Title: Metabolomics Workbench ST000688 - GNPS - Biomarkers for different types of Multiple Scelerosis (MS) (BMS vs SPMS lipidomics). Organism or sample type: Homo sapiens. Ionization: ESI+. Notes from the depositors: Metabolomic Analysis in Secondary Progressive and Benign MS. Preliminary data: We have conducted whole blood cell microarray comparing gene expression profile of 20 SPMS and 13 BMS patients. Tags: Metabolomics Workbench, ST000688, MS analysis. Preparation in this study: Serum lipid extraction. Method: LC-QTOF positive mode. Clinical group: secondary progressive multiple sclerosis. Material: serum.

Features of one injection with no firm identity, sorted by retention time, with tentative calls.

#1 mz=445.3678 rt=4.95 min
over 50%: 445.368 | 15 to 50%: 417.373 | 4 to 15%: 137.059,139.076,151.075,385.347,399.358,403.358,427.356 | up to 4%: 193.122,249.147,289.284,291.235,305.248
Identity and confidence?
Ion formula C29H49O3+; adduct and structure open. A better scan would help confirm this.
Assigned peaks: 137.059 C8H9O2+; 139.076 C8H11O2+; 151.075 C9H11O2+; 193.122 C12H17O2+; 249.147 C15H21O3+; 305.248 C20H33O2+; 385.347 C27H45O+ (loss of C2H4O2); 403.358 C27H47O2+ (loss of C2H2O); 417.373 C28H49O2+ (loss of CO); 427.356 C29H47O2+ (loss of H2O); 445.368 precursor

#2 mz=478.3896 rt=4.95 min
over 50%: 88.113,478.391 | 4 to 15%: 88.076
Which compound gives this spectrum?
Tentative composition C29H52NO4+.
Assigned peaks: 88.076 C4H10NO+; 88.113 C5H14N+; 478.391 precursor

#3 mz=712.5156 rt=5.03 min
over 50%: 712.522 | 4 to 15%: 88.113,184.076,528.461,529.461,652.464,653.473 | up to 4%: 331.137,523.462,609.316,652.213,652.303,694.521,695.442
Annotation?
By mass alone: 88.113 C5H14N+. Ranked ion formulas (unconfirmed): C43H70NO7+ (score 0.41, explains 64%); C36H75NO10P+ (score 0.10, explains 72%). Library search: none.

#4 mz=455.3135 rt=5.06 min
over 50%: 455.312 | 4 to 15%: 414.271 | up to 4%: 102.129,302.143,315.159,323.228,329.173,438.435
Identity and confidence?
[M+Na]+ of C27H44O4; a weak lead is CCCCCCCCCCOC(=O)c1ccccc1C(=O)OCCC(C)CC(C)(C)C or something close to it. Another ion of the same compound would help confirm this.
Assigned peaks: 329.173 C18H26NaO4+; 414.271 C24H39NaO4+•; 455.312 precursor

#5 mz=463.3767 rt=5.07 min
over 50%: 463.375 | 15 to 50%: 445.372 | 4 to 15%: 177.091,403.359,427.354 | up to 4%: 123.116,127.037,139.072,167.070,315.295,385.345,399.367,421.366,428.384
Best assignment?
Ion formula C29H51O4+; adduct and structure open. A better scan would help confirm this.

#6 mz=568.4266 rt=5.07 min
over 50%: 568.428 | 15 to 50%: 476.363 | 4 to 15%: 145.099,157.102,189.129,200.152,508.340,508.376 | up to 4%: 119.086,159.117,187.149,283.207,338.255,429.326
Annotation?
By mass alone: 159.117 C12H15+, 157.102 C12H13+, 119.086 C9H11+. Formula: undetermined. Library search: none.

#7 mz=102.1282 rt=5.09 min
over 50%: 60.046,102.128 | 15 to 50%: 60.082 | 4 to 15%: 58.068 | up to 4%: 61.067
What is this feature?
Tentative composition C6H16N+.

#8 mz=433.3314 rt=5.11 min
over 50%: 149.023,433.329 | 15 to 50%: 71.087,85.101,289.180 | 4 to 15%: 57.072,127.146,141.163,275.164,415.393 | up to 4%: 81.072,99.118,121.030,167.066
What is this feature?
Ion C27H45O4+, likely [M+H]+ of C27H44O4; structure open. Class: Benzene and substituted derivatives.
Assigned peaks: 85.101 C6H13+; 99.118 C7H15+; 141.163 C10H21+; 149.023 C8H5O3+; 275.164 C17H23O3+; 289.180 C18H25O3+; 433.329 precursor
Structure candidates for C27H44O4 [M+H]+, most likely first: 2-O-decyl 1-O-nonyl benzene-1,2-dicarboxylate, CCCCCCCCCCOC(=O)c1ccccc1C(=O)OCCCCCCCCC 0.30; CC(C)CCCCCCCOC(=O)c1ccccc1C(=O)OCCCCCCC(C)C 0.03; CC(CCCOC(=O)c1ccccc1C(=O)OCCC(C)CC(C)(C)C)CC(C)(C)C (in silico) 0.03; not listed 0.64

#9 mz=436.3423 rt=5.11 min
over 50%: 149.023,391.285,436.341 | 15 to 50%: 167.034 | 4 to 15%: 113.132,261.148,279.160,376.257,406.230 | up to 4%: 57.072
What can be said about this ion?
Ion C26H46NO4+, likely [M+NH4]+ of C26H42O4; structure open. A better scan would help confirm this.
Assigned peaks: 113.132 C8H17+; 149.023 C8H5O3+; 167.034 C8H7O4+; 279.160 C16H23O4+; 391.285 C24H39O4+ (loss of C2H7N); 436.341 precursor

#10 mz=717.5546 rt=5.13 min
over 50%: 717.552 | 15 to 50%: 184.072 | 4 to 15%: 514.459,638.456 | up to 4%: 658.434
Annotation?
Tentative composition C39H78N2O7P+.
Assigned peaks: 184.072 C5H15NO4P+; 717.552 precursor

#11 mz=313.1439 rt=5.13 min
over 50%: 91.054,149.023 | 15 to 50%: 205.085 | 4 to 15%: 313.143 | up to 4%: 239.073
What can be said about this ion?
Likely Benzyl butyl phthalate, CCCCOC(=O)c1ccccc1C(=O)OCc1ccccc1 or a close isomer (C19H20O4, [M+H]+).
Assigned peaks: 91.054 C7H7+; 149.023 C8H5O3+; 205.085 C12H13O3+; 313.143 precursor
Structure candidates for C19H20O4 [M+H]+, most likely first: Benzyl butyl phthalate, CCCCOC(=O)c1ccccc1C(=O)OCc1ccccc1 0.45; not listed 0.55

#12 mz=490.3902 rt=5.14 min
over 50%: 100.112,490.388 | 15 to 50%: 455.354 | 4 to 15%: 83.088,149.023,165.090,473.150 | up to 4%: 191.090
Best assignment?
Tentative composition C30H52NO4+.
Assigned peaks: 100.112 C6H14N+; 149.023 C8H5O3+; 165.090 C10H13O2+; 455.354 C30H47O3+ (loss of H2O + NH3); 490.388 precursor
Structure candidates for C30H48O4 [M+NH4]+, most likely first: Echinocystic acid, CC1(C)CCC2(C(=O)O)C(O)CC3(C)C(=CCC4C5(C)CCC(O)C(C)(C)C5CCC43C)C2C1 0.16; not listed 0.84

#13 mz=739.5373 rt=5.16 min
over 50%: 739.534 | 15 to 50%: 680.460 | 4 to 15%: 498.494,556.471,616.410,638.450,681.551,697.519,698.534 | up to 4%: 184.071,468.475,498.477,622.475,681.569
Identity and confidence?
Likely the lipid SM 34:2;O3 (C39H77N2O7P, [M+Na]+).
Assigned peaks: 468.475 C30H62NO2+; 680.460 C36H68NNaO7P+ (loss of C3H9N); 739.534 precursor

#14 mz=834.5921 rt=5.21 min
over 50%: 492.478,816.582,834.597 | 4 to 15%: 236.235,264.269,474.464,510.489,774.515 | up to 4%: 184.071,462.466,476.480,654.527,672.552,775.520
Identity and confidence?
Tentatively the lipid Hex2Cer 32:1;O2 (C44H83NO13, [M+H]+).
Assigned peaks: 264.269 C18H34N+; 462.466 C31H60NO+; 474.464 C32H60NO+; 492.478 C32H62NO2+; 510.489 C32H64NO3+; 654.527 C38H72NO7+; 775.520 C41H75O13+ (loss of C3H9N); 816.582 C44H82NO12+ (loss of H2O); 834.597 precursor

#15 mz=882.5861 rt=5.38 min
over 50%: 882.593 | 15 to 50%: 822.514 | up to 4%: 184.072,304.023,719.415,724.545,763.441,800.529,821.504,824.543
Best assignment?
Tentatively the lipid Hex2Cer 34:2;O2 (C46H85NO13, [M+Na]+). Another ion of the same compound would help confirm this.
Assigned peaks: 184.072 C10H11NNaO+; 882.593 precursor

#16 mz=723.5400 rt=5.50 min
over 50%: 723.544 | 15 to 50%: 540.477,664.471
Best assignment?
Tentatively the lipid SM 34:2;O2 (C39H77N2O6P, [M+Na]+).
Assigned peaks: 664.471 C36H68NNaO6P+ (loss of C3H9N); 723.544 precursor

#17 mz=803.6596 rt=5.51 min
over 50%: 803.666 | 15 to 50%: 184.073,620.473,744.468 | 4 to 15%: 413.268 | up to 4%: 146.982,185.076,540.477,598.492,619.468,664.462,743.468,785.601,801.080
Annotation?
Tentative composition C45H92N2O7P+. A better scan would help confirm this.
Assigned peaks: 184.073 C5H15NO4P+; 598.492 C35H69NO4P+; 619.468 C34H68O7P+; 803.666 precursor

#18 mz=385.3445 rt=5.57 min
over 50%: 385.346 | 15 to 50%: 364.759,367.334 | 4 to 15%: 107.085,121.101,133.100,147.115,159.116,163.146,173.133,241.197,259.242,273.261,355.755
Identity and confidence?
Tentative composition C27H45O+.
Assigned peaks: 107.085 C8H11+; 121.101 C9H13+; 133.100 C10H13+; 159.116 C12H15+; 173.133 C13H17+; 259.242 C19H31+; 367.334 C27H43+ (loss of H2O); 385.346 precursor

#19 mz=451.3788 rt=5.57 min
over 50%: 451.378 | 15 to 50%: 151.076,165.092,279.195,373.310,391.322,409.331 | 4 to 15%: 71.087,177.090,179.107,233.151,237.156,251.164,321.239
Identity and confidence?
Mass differences fit C3H6 to 409.331. Formula: undetermined. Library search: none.

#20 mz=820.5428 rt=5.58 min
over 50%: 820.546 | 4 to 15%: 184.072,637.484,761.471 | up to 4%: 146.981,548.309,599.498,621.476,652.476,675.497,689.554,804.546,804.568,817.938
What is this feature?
Ion C44H80NNaO9P+, likely [M+Na]+ of C44H80NO9P; structure open. A better scan would help confirm this.
Assigned peaks: 146.981 C2H5NaO4P+; 548.309 C28H48NNaO6P+; 761.471 C41H71NaO9P+ (loss of C3H9N); 820.546 precursor

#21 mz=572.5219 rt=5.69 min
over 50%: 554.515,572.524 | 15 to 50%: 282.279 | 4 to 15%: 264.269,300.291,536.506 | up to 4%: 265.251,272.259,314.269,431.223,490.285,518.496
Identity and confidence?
Ion C34H70NO5+, likely [M+H]+ of C34H69NO5; structure open.
Assigned peaks: 264.269 C18H34N+; 272.259 C16H34NO2+; 282.279 C18H36NO+; 536.506 C34H66NO3+ (loss of 2 H2O); 554.515 C34H68NO4+ (loss of H2O); 572.524 precursor

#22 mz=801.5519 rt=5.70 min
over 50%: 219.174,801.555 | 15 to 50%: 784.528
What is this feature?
[M+NH4]+ of C48H69N3O6; best candidate, uncertain: Irganox 3114, CC(C)(C)c1cc(Cn2c(=O)n(Cc3cc(C(C)(C)C)c(O)c(C(C)(C)C)c3)c(=O)n(Cc3cc(C(C)(C)C)c(O)c(C(C)(C)C)c3)c2=O)cc(C(C)(C)C)c1O. Class: Benzene and substituted derivatives.
Assigned peaks: 219.174 C15H23O+; 784.528 C48H70N3O6+ (loss of NH3); 801.555 precursor
Structure candidates for C48H69N3O6 [M+NH4]+, most likely first: Irganox 3114, CC(C)(C)c1cc(Cn2c(=O)n(Cc3cc(C(C)(C)C)c(O)c(C(C)(C)C)c3)c(=O)n(Cc3cc(C(C)(C)C)c(O)c(C(C)(C)C)c3)c2=O)cc(C(C)(C)C)c1O 0.65; not listed 0.35

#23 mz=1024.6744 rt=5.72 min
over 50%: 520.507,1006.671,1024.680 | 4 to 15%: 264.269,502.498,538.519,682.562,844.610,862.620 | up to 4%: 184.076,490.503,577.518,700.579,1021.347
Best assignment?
[M+H]+ of C52H97NO18; a weak lead is iGb3Cer d18:1/16:0, CCCCCCCCCCCCCC=CC(O)C(COC1OC(CO)C(OC2OC(CO)C(O)C(OC3OC(CO)C(O)C(O)C3O)C2O)C(O)C1O)NC(=O)CCCCCCCCCCCCCCC or something close to it.
Assigned peaks: 184.076 C12H10NO+; 264.269 C18H34N+; 502.498 C34H64NO+; 577.518 C37H69O4+; 682.562 C40H76NO7+; 844.610 C46H86NO12+; 862.620 C46H88NO13+; 1006.671 C52H96NO17+ (loss of H2O); 1024.680 precursor
Structure candidates for C52H97NO18 [M+H]+, most likely first: CCCCCCCCCCCCCC=CC(O)C(COC1OC(CO)C(OC2OC(CO)C(OC3OC(CO)C(O)C(O)C3O)C(O)C2O)C(O)C1O)NC(=O)CCCCCCCCCCCCCCC 0.27; iGb3Cer d18:1/16:0, CCCCCCCCCCCCCC=CC(O)C(COC1OC(CO)C(OC2OC(CO)C(O)C(OC3OC(CO)C(O)C(O)C3O)C2O)C(O)C1O)NC(=O)CCCCCCCCCCCCCCC 0.07; CCCCCCCCCCCCCC=CC(O)C(COC1OC(COC2OC(COC3OC(CO)C(O)C(O)C3O)C(O)C(O)C2O)C(O)C(O)C1O)NC(=O)CCCCCCCCCCCCCCC 0.04; not listed 0.62

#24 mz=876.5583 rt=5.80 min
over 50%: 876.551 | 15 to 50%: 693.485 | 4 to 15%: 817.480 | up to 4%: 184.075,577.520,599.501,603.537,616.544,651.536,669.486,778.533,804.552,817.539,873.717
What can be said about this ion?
Ion C50H80NNaO8P+, likely [M+Na]+ of C50H80NO8P; structure open. Class: Glycerophospholipids.
Assigned peaks: 184.075 C12H10NO+; 577.520 C37H69O4+; 651.536 C43H71O4+; 817.480 C47H71NaO8P+ (loss of C3H9N); 876.551 precursor

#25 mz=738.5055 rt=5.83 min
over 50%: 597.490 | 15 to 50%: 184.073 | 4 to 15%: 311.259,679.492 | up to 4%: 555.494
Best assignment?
Tentative composition C41H73NO8P+.
Assigned peaks: 184.073 C5H15NO4P+; 311.259 C19H35O3+; 597.490 C39H65O4+

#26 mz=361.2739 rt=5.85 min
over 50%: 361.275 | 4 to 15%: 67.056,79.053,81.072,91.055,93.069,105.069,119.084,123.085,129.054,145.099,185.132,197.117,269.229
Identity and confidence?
Formula: undetermined. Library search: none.

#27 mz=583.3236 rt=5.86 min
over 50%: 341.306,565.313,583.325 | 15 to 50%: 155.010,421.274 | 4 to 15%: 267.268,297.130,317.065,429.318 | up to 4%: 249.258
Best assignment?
Likely the lipid LPI 18:0 (C27H53O12P, [M+H-H2O]+).
Assigned peaks: 155.010 C3H8O5P+; 267.268 C18H35O+; 341.306 C21H41O3+; 429.318 C24H45O6+; 565.313 C27H50O10P+ (loss of H2O); 583.325 precursor

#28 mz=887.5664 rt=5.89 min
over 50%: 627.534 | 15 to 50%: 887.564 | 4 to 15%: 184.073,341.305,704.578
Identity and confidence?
Tentatively the lipid PI 38:4 (C47H83O13P, [M+H]+).
Assigned peaks: 341.305 C21H41O3+; 627.534 C41H71O4+; 887.564 precursor

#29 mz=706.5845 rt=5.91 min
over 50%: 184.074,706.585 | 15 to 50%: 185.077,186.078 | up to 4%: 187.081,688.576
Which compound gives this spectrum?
Ranked ion formulas (unconfirmed): C38H81N3O6P+ (score 0.55, explains 88%). The first would be C38H80N3O6P as [M+H]+. Under C38H81N3O6P+: fragment formulas: 688.576 C38H79N3O5P+, 184.074 C5H15NO4P+. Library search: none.
